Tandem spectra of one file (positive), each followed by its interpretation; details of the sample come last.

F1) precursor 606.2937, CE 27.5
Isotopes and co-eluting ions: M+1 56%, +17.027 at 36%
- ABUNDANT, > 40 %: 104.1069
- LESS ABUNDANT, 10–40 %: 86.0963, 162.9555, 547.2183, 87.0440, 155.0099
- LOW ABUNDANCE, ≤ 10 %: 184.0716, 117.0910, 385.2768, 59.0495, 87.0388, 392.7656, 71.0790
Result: Likely the lipid LPC 22:6 (C30H50NO7P, [M+K]+). This ion alone may not settle the call. RT = 320 s.
Peak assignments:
- 86.0963: C5H12N+
- 87.0440: C4H7O2+
- 104.1069: C5H14NO+
- 162.9555: C2H5KO4P+

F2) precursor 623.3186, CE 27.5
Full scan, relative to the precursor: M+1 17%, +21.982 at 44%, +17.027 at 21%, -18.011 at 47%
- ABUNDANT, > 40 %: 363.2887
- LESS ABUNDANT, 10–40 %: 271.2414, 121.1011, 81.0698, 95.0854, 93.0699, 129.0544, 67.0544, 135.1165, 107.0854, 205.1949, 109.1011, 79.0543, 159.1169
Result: Tentatively the lipid PI O-20:3 (C29H51O12P, [M+H]+). RT = 322 s.
Peak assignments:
- 67.0544: C5H7+
- 79.0543: C6H7+
- 81.0698: C6H9+
- 93.0699: C7H9+
- 95.0854: C7H11+
- 107.0854: C8H11+
- 109.1011: C8H13+
- 121.1011: C9H13+
- 129.0544: C6H9O3+
- 135.1165: C10H15+
- 159.1169: C12H15+
- 205.1949: C15H25+
- 271.2414: C20H31+
- 363.2887: C23H39O3+

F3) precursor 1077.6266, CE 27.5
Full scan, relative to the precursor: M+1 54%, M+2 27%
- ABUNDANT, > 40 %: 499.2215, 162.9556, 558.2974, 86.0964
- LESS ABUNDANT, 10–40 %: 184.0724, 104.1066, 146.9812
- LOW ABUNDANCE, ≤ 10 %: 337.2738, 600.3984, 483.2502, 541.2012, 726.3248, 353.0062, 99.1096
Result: Tentative composition C52H100KN2O14P2+. This ion alone may not settle the call. RT = 323 s.
Peak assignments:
- 86.0964: C5H12N+
- 104.1066: C5H14NO+
- 162.9556: C2H5KO4P+
- 337.2738: C21H37O3+

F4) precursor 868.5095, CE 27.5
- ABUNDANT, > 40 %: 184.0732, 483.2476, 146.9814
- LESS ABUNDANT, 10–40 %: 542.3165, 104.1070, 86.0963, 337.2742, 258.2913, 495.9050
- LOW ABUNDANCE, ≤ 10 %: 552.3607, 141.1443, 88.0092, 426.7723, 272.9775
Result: Fragments with one fitting formula: 104.1070 C5H14NO+, 86.0963 C5H12N+. RT = 327 s

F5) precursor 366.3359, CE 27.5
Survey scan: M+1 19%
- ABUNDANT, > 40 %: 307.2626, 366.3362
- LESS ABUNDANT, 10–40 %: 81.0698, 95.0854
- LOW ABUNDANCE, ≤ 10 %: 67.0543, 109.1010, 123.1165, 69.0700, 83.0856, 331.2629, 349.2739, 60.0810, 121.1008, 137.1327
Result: Tentatively the lipid FA 18:2 ester of choline (C23H44NO2, [M]+). RT = 328 s.
Peak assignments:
- 67.0543: C5H7+
- 69.0700: C5H9+
- 81.0698: C6H9+
- 95.0854: C7H11+
- 109.1010: C8H13+
- 123.1165: C9H15+
- 307.2626: C20H35O2+ loss of C3H9N
- 366.3362: C23H44NO2+ (precursor)

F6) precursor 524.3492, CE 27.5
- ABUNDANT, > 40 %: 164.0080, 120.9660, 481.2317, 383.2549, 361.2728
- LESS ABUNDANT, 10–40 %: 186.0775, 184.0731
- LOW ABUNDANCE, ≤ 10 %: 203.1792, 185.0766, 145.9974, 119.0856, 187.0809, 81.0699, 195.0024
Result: Fragments with one fitting formula: 119.0856 C9H11+, 81.0699 C6H9+. The spectrum may be mixed. RT = 328 s

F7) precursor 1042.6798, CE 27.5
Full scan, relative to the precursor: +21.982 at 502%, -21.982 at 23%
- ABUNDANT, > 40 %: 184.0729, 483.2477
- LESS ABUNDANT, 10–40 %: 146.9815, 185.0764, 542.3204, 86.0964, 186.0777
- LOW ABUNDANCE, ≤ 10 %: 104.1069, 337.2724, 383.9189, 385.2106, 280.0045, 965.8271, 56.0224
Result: Fragments with one fitting formula: 104.1069 C5H14NO+, 86.0964 C5H12N+. RT = 328 s

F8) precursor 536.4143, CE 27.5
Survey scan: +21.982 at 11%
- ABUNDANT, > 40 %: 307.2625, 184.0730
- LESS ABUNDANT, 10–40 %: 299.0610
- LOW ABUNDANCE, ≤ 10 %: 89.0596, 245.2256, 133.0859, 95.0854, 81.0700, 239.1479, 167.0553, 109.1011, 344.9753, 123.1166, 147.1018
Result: Fragments with one fitting formula: 133.0859 C6H13O3+, 95.0854 C7H11+, 89.0596 C4H9O2+. RT = 329 s

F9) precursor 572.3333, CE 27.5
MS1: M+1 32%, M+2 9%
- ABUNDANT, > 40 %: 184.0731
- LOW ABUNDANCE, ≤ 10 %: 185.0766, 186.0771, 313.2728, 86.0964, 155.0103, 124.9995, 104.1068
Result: Tentative composition C29H51NO8P+. RT = 331 s

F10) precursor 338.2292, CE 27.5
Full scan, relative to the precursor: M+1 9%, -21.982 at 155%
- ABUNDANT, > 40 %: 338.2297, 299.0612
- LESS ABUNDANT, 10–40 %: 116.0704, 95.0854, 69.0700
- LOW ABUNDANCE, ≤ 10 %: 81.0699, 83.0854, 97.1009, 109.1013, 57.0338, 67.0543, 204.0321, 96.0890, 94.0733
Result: Composition C17H33NNaO4+; not identified further. This ion alone may not settle the call. RT = 332 s

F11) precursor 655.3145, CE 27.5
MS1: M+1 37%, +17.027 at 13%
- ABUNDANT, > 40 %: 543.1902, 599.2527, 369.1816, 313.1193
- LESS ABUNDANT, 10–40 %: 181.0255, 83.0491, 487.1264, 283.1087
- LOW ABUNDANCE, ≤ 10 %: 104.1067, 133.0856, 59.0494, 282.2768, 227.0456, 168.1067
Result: Losses from the precursor: C4H8 to 599.2527. Fragments with one fitting formula: 133.0856 C6H13O3+, 104.1067 C5H14NO+, 83.0491 C5H7O+, 59.0494 C3H7O+. RT = 333 s

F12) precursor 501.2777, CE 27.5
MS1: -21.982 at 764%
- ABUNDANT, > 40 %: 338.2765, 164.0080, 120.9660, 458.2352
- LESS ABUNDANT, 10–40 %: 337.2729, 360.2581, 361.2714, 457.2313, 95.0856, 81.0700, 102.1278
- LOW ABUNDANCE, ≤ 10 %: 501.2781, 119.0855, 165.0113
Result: Tentative composition C23H44NNaO7P+. The selected precursor is its M+1 isotope peak. RT = 333 s

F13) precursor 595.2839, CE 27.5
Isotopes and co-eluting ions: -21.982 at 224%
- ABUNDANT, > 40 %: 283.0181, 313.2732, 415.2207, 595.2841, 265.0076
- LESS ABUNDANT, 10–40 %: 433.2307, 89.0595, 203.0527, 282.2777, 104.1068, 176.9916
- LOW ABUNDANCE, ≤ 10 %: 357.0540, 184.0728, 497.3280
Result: Likely the lipid LPI 16:0 (C25H49O12P, [M+Na]+). RT = 334 s.
Peak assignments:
- 89.0595: C4H9O2+
- 176.9916: C3H7NaO5P+
- 203.0527: C6H12NaO6+
- 265.0076: C6H11NaO8P+
- 283.0181: C6H13NaO9P+
- 313.2732: C19H37O3+
- 357.0540: C9H19NaO11P+
- 415.2207: C19H37NaO6P+ loss of C6H12O6
- 433.2307: C19H39NaO7P+ loss of C6H10O5
- 595.2841: C25H49NaO12P+ (precursor)

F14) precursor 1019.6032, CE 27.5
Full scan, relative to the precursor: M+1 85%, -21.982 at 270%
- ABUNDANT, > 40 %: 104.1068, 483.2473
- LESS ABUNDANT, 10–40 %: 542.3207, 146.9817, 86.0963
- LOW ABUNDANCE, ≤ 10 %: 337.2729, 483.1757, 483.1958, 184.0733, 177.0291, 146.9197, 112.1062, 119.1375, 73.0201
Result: Fragments with one fitting formula: 104.1068 C5H14NO+, 86.0963 C5H12N+. RT = 334 s

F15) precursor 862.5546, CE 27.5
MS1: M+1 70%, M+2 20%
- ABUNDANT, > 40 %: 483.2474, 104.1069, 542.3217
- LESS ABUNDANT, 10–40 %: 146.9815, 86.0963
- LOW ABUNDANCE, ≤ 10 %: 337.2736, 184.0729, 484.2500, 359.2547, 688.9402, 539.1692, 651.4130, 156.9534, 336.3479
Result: Fragments with one fitting formula: 104.1069 C5H14NO+, 86.0963 C5H12N+. RT = 335 s

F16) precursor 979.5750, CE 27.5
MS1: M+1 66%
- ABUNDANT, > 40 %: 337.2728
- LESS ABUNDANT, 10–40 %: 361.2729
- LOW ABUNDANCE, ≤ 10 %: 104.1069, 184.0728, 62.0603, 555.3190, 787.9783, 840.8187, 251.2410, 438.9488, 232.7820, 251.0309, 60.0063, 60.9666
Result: Fragments with one fitting formula: 104.1069 C5H14NO+, 62.0603 C2H8NO+. RT = 336 s

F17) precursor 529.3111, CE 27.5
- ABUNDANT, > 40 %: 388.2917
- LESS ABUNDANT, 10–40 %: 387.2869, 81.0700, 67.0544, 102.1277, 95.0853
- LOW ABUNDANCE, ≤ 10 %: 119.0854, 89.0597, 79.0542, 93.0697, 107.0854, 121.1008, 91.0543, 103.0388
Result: Composition C27H47NO7P+; not identified further. The selected precursor is its M+1 isotope peak. RT = 337 s

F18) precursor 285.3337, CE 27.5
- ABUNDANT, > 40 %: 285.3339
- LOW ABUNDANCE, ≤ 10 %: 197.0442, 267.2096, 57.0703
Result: Tentative composition C19H42N+. The selected precursor is its M+1 isotope peak. RT = 339 s

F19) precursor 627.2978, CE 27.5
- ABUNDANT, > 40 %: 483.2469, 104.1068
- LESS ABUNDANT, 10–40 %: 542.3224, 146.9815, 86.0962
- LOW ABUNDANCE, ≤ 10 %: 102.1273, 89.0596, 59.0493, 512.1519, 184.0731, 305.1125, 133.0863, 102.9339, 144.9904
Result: Fragments with one fitting formula: 104.1068 C5H14NO+, 102.1273 C6H16N+, 89.0596 C4H9O2+, 86.0962 C5H12N+, 59.0493 C3H7O+. RT = 339 s

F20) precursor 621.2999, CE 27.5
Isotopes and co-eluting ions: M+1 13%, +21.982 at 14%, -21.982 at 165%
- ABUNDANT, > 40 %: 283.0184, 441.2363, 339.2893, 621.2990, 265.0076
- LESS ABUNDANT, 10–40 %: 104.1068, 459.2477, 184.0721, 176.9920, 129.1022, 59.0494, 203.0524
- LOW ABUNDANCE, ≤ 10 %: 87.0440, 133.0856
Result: Losses from the precursor: C6H10O5 to 459.2477, C6H12O6 to 441.2363. Fragments with one fitting formula: 133.0856 C6H13O3+, 129.1022 C6H13N2O+, 104.1068 C5H14NO+, 87.0440 C4H7O2+, 59.0494 C3H7O+. RT = 340 s

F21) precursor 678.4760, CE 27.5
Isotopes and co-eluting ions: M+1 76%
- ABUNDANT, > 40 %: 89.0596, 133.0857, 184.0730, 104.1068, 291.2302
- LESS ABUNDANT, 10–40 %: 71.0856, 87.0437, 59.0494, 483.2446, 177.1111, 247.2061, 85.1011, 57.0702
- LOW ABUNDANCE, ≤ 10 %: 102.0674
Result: Fragments with one fitting formula: 133.0857 C6H13O3+, 104.1068 C5H14NO+, 89.0596 C4H9O2+, 87.0437 C4H7O2+, 85.1011 C6H13+, 71.0856 C5H11+, 59.0494 C3H7O+, 57.0702 C4H9+. RT = 341 s

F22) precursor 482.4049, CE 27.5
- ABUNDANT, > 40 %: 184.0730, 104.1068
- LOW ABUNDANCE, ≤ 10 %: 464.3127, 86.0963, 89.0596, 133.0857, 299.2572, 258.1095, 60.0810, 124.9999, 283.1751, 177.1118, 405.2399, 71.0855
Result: Fragments with one fitting formula: 104.1068 C5H14NO+, 89.0596 C4H9O2+, 86.0963 C5H12N+. The spectrum may be mixed. RT = 341 s

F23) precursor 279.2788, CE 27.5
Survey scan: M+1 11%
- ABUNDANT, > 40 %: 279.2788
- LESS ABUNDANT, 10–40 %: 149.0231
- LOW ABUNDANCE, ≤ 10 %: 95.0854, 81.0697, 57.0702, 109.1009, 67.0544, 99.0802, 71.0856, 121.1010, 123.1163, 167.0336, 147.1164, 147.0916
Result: Fragments with one fitting formula: 109.1009 C8H13+, 95.0854 C7H11+, 81.0697 C6H9+, 71.0856 C5H11+, 67.0544 C5H7+, 57.0702 C4H9+. RT = 344 s

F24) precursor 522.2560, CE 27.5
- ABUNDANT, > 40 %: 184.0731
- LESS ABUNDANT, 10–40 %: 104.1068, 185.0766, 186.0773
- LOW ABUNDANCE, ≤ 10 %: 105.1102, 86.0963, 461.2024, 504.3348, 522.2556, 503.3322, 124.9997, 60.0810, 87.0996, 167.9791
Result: Fragments with one fitting formula: 104.1068 C5H14NO+, 86.0963 C5H12N+. The spectrum may be mixed. RT = 345 s

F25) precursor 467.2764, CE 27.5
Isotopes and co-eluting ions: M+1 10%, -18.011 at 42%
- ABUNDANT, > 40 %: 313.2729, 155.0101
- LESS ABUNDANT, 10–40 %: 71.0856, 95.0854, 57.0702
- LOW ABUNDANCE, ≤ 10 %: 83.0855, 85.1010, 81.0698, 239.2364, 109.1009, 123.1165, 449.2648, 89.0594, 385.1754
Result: Tentative composition C22H44O8P+. Likely class: Glycerophospholipids. RT = 346 s.
Peak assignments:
- 57.0702: C4H9+
- 71.0856: C5H11+
- 81.0698: C6H9+
- 83.0855: C6H11+
- 85.1010: C6H13+
- 95.0854: C7H11+
- 109.1009: C8H13+
- 123.1165: C9H15+
- 155.0101: C3H8O5P+
- 239.2364: C16H31O+
- 313.2729: C19H37O3+ loss of C3H7O5P
- 449.2648: C22H42O7P+ loss of H2O

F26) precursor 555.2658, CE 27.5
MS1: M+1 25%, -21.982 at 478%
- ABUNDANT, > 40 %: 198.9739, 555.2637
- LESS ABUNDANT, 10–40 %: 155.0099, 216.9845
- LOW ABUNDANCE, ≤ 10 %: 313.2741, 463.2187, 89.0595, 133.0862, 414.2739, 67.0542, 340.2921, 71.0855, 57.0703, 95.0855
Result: Ranked ion formulas (unconfirmed): C28H40N2NaO8+ (80% of fragment height). Fragments with one fitting formula: 89.0595 C4H9O2+. RT = 346 s

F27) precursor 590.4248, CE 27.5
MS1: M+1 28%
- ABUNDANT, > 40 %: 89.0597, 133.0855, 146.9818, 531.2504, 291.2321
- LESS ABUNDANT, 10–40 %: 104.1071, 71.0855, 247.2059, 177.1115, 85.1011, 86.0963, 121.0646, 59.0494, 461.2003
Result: Tentative composition C31H60NO9+. RT = 348 s.
Peak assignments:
- 59.0494: C3H7O+
- 71.0855: C5H11+
- 85.1011: C6H13+
- 121.0646: C8H9O+
- 247.2059: C17H27O+
- 291.2321: C19H31O2+

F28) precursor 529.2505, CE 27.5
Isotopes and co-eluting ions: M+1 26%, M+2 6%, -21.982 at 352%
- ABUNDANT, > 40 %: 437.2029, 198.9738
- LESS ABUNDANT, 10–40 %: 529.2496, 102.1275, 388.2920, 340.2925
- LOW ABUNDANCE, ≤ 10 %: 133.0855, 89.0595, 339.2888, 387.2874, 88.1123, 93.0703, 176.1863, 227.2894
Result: Fragments with one fitting formula: 133.0855 C6H13O3+, 102.1275 C6H16N+. RT = 349 s

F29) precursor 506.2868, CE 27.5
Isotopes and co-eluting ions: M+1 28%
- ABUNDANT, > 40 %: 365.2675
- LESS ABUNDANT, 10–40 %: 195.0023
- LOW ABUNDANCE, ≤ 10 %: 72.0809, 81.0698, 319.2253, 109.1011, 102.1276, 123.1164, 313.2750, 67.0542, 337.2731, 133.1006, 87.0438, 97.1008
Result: Tentative composition C24H45NO8P+. Likely class: Glycerophospholipids. RT = 349 s.
Peak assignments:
- 72.0809: C4H10N+
- 81.0698: C6H9+
- 319.2253: C20H31O3+ loss of C4H14NO5P
- 365.2675: C22H37O4+ loss of C2H8NO4P

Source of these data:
Mass spectrometer: Thermo Q Exactive Orbitrap
Sample: method: positive mode; run type: pooled QC; genotype: CHCHD10 S55L Het; sample source: Heart; treatment: Control Diet
Study: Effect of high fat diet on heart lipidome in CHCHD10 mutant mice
